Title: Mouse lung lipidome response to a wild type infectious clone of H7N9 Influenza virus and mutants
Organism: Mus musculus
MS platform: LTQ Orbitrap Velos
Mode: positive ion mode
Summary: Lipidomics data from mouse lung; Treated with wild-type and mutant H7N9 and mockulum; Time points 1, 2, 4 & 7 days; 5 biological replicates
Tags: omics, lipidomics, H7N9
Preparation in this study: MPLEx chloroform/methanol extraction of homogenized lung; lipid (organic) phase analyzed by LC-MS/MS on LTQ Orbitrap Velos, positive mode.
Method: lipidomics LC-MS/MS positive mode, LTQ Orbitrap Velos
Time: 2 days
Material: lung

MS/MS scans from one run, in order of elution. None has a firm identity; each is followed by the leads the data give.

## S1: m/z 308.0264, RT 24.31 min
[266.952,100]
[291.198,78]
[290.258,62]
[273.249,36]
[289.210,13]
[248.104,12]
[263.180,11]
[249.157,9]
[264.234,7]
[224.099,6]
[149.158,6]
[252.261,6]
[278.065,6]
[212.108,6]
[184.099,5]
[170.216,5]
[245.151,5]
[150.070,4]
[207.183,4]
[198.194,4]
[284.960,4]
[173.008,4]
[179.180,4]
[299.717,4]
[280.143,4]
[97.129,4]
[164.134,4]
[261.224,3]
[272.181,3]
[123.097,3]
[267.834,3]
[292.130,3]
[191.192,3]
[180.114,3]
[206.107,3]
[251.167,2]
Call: Likely siloxane background ion. This scan alone may not settle the call. (p = 0.93)

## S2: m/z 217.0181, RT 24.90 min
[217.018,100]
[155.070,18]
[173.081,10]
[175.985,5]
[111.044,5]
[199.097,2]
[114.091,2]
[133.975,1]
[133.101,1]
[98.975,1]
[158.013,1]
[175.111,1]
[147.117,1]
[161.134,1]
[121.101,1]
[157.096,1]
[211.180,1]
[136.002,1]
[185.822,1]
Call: By mass alone: 111.044 C6H7O2+.

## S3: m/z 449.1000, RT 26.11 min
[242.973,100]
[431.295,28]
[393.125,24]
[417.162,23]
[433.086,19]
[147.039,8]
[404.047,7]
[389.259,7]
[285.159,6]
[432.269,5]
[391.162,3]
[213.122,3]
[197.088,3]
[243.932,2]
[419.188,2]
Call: Formula candidates: C18H23ClN4NaO4S+, score 0.82. If right, neutral C18H23ClN4O4S, [M+Na]+.
